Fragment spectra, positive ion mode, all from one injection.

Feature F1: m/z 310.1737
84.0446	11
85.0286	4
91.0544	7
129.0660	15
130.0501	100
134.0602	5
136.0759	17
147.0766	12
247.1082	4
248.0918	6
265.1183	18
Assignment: Likely formula C15H20N2O4 ([M+NH4]+, ion C15H24N3O4+). Retention time: 1.8 min.
Ranked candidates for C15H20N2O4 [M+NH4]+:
- Phenyl-butyryl-glutamine, NC(=O)CCC(NC(=O)CCCc1ccccc1)C(=O)O, p=14%
- other, p=86%
Peak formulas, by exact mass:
- 84.0446 C4H6NO+
- 85.0286 C4H5O2+
- 91.0544 C7H7+
- 129.0660 C5H9N2O2+
- 130.0501 C5H8NO3+
- 134.0602 C8H8NO+
- 136.0759 C8H10NO+
- 147.0766 C5H11N2O3+
- 247.1082 C13H15N2O3+
- 265.1183 C13H17N2O4+

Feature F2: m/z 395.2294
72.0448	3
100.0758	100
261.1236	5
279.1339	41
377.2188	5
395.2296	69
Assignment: Tentative formulas, best first: C19H31N4O5+, score 0.78. The first would be C19H30N4O5 as [M+H]+. Under C19H31N4O5+: assigned ions: 377.2188 C19H29N4O4+, 279.1339 C14H19N2O4+, 261.1236 C14H17N2O3+, 100.0758 C5H10NO+. Retention time: 1.8 min.

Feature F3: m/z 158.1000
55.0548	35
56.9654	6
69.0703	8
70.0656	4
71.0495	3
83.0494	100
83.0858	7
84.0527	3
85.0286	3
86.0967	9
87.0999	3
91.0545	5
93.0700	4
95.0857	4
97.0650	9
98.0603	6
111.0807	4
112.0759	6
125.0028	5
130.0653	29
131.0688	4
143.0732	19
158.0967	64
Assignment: Fragments with one fitting formula: 86.0967 C5H12N+, 83.0858 C6H11+, 69.0703 C5H9+, 55.0548 C4H7+. Retention time: 1.9 min.

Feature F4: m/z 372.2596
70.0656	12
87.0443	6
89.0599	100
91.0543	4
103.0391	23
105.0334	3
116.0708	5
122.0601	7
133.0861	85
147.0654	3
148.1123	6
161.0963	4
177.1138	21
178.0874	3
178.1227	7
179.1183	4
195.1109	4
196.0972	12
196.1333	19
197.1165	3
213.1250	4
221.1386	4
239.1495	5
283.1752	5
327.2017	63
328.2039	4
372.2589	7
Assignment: Likely formula C16H34O8 ([M+NH4]+, ion C16H38NO8+). Retention time: 1.8 min.
Ranked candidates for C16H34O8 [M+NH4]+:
- CCOCCOCCOCCOCCOCCOCCOCCO, p=30%
- CCC(O)COCCOCCOCCOCCOCCOCCO, p=5%
- other, p=65%
Peak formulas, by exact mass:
- 87.0443 C4H7O2+
- 89.0599 C4H9O2+
- 103.0391 C4H7O3+
- 133.0861 C6H13O3+
- 178.1227 C11H16NO+
- 196.0972 C10H14NO3+
- 196.1333 C11H18NO2+
- 239.1495 C10H23O6+
- 283.1752 C12H27O7+
- 327.2017 C14H31O8+
- 372.2589 precursor

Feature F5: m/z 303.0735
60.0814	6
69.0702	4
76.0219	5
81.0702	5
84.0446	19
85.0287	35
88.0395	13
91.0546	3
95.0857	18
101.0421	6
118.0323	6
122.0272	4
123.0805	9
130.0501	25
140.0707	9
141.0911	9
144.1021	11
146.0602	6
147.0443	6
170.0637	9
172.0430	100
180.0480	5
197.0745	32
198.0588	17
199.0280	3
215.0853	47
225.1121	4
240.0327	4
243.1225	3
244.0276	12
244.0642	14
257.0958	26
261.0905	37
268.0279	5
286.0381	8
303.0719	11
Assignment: Best ion formula, uncertain: C13H16KN2O4+. This ion alone may not settle the call. Retention time: 1.8 min.

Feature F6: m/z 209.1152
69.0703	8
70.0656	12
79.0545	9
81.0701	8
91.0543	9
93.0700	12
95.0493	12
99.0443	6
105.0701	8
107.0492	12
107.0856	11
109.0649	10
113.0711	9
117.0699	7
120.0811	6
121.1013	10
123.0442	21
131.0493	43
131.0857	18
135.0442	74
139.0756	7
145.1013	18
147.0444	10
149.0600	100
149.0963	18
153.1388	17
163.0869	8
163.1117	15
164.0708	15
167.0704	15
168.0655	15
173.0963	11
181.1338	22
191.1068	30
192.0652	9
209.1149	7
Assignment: Fragments with one fitting formula: 81.0701 C6H9+, 70.0656 C4H8N+, 69.0703 C5H9+. Retention time: 1.9 min.

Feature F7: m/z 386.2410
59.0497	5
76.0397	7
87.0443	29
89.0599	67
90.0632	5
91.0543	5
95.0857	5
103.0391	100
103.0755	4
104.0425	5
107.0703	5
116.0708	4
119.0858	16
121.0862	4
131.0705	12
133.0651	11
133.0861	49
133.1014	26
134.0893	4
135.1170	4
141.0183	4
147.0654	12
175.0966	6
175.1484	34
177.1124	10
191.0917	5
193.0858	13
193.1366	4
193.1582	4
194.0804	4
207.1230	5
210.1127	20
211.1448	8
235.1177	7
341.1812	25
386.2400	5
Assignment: Reads as magnesium adduct ion (MgC18H36NO6+). Retention time: 1.9 min.

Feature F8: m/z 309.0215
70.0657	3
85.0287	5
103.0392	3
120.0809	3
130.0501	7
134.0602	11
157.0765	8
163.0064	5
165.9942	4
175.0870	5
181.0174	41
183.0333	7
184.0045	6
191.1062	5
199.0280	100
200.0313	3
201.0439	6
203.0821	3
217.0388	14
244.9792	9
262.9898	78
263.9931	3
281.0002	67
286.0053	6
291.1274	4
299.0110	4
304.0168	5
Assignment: Reads as calcium adduct ion (CaC11H13N2O4S+). Retention time: 1.9 min.

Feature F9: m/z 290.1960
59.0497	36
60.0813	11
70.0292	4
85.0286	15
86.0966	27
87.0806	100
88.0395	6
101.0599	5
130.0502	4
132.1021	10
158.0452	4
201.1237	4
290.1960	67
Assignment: A weak lead: CAR 7:0;O, C14H27NO5, [M+H]+. A better scan would help confirm this. Retention time: 1.8 min.
Peak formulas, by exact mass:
- 59.0497 C3H7O+
- 60.0813 C3H10N+
- 70.0292 C3H4NO+
- 85.0286 C4H5O2+
- 86.0966 C5H12N+
- 87.0806 C5H11O+
- 88.0395 C3H6NO2+
- 101.0599 C5H9O2+
- 132.1021 C6H14NO2+
- 290.1960 precursor

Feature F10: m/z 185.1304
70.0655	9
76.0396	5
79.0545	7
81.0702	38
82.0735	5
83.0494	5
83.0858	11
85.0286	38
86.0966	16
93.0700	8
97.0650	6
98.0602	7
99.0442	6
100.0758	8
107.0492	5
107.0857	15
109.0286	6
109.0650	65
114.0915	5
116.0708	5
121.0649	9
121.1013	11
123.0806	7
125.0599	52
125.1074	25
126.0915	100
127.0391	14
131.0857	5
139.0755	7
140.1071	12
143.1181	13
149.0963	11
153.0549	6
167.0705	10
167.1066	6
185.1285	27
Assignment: Likely formula C9H16N2O2 ([M+H]+, ion C9H17N2O2+). Retention time: 1.8 min.
Peak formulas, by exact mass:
- 70.0655 C4H8N+
- 76.0396 C2H6NO2+
- 79.0545 C6H7+
- 81.0702 C6H9+
- 83.0494 C5H7O+
- 83.0858 C6H11+
- 85.0286 C4H5O2+
- 86.0966 C5H12N+
- 93.0700 C7H9+
- 97.0650 C6H9O+
- 98.0602 C5H8NO+
- 99.0442 C5H7O2+
- 100.0758 C5H10NO+
- 107.0492 C7H7O+
- 107.0857 C8H11+
- 109.0650 C7H9O+
- 114.0915 C6H12NO+
- 116.0708 C5H10NO2+
- 121.0649 C8H9O+
- 123.0806 C8H11O+
- 125.0599 C7H9O2+
- 125.1074 C7H13N2+
- 126.0915 C7H12NO+
- 139.0755 C8H11O2+
- 140.1071 C8H14NO+
- 143.1181 C7H15N2O+
- 185.1285 precursor

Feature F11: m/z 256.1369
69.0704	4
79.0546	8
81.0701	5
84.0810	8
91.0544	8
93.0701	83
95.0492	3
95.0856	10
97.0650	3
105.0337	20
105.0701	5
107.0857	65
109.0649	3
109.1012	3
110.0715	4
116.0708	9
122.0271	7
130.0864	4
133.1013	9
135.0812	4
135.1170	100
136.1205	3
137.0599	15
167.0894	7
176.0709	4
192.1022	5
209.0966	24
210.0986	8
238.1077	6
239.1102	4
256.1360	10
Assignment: Best ion formula, uncertain: C13H22NO2S+. Retention time: 1.8 min.
Peak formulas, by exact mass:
- 69.0704 C5H9+
- 79.0546 C6H7+
- 81.0701 C6H9+
- 84.0810 C5H10N+
- 91.0544 C7H7+
- 93.0701 C7H9+
- 95.0856 C7H11+
- 105.0337 C7H5O+
- 105.0701 C8H9+
- 107.0857 C8H11+
- 116.0708 C5H10NO2+
- 122.0271 C3H8NO2S+
- 133.1013 C10H13+
- 135.1170 C10H15+
- 137.0599 C8H9O2+
- 167.0894 C10H15S+
- 192.1022 C11H14NO2+
- 239.1102 C13H19O2S+
- 256.1360 precursor

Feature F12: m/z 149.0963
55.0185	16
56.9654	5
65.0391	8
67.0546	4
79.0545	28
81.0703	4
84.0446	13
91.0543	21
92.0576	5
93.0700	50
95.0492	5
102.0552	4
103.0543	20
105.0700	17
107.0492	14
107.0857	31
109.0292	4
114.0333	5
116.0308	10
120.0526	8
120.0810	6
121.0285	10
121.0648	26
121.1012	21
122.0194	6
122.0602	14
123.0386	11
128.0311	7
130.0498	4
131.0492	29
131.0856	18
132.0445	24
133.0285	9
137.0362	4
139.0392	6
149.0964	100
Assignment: Precursor loses CO to 121.1012, C2H4 to 121.0648, C2H2O to 107.0857, C2H6O to 103.0543. Fragments with one fitting formula: 131.0856 C10H11+, 121.1012 C9H13+, 120.0810 C8H10N+, 107.0857 C8H11+, 105.0700 C8H9+, 103.0543 C8H7+, 93.0700 C7H9+, 91.0543 C7H7+, 81.0703 C6H9+, 79.0545 C6H7+, 67.0546 C5H7+, 65.0391 C5H5+, 55.0185 C3H3O+. Commonly read as 91.0543 (benzyl or tropylium), though other structures fit. Retention time: 1.9 min.

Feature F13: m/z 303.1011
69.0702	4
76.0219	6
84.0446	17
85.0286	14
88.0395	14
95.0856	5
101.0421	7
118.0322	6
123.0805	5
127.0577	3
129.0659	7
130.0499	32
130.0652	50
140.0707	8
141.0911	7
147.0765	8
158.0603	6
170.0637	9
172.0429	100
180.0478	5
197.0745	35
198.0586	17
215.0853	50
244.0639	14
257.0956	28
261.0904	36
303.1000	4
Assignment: Likely formula C12H18N2O5S ([M+H]+, ion C12H19N2O5S+). Class: Carboxylic acids and derivatives. Retention time: 1.9 min.
Peak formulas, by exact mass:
- 69.0702 C5H9+
- 76.0219 C2H6NS+
- 84.0446 C4H6NO+
- 85.0286 C4H5O2+
- 88.0395 C3H6NO2+
- 95.0856 C7H11+
- 101.0421 C5H9S+
- 118.0322 C4H8NOS+
- 123.0805 C8H11O+
- 129.0659 C5H9N2O2+
- 130.0499 C5H8NO3+
- 130.0652 C9H8N+
- 140.0707 C7H10NO2+
- 141.0911 C8H13O2+
- 147.0765 C5H11N2O3+
- 158.0603 C10H8NO+
- 170.0637 C8H12NOS+
- 172.0429 C7H10NO2S+
- 180.0478 C9H10NOS+
- 197.0745 C9H13N2OS+
- 198.0586 C9H12NO2S+
- 215.0853 C9H15N2O2S+
- 244.0639 C10H14NO4S+
- 257.0956 C11H17N2O3S+
- 261.0904 C10H17N2O4S+
- 303.1000 precursor

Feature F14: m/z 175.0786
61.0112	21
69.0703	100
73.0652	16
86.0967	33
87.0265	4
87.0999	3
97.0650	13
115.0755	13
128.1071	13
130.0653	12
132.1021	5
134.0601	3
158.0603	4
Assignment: Fragments with one fitting formula: 69.0703 C5H9+. Retention time: 1.8 min.

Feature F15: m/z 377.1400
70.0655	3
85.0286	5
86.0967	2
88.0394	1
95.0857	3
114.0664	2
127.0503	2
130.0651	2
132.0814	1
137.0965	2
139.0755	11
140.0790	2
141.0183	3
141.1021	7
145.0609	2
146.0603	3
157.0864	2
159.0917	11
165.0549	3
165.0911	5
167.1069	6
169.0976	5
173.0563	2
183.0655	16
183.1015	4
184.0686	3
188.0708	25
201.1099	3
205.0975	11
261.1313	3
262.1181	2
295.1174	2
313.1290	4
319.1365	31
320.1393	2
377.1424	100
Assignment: Fragments with one fitting formula: 159.0917 C10H11N2+, 130.0651 C9H8N+, 127.0503 C5H7N2O2+, 95.0857 C7H11+, 86.0967 C5H12N+, 85.0286 C4H5O2+, 70.0655 C4H8N+. Commonly read as 159.0917 (tryptophan immonium), though other structures fit. Tentative formulas, best first: C16H21N6O3S+, score 0.10. Retention time: 1.9 min.

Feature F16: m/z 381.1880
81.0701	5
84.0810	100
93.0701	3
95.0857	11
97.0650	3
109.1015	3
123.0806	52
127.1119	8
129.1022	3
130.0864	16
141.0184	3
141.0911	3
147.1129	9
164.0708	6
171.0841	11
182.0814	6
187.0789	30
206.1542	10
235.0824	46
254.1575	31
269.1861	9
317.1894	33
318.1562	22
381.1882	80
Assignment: Fragments with one fitting formula: 95.0857 C7H11+, 84.0810 C5H10N+, 81.0701 C6H9+. Commonly read as 84.0810 (lysine or pipecolate immonium), though other structures fit. Tentative formulas, best first: C16H33N2O4S2+, score 0.17. Retention time: 1.8 min.

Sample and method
Organism or sample type: Homo sapiens
MS platform: Q Exactive
Preparation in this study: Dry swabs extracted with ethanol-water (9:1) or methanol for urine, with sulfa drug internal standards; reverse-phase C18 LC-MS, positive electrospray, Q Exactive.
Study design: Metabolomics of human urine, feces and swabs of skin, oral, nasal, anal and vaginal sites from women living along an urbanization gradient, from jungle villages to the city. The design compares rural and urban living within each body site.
Run details: material: urine; method: C18 positive ESI, Q Exactive; clinical group: healthy; extract: methanol
Study: Amerindians UrbanizationGradient
MassIVE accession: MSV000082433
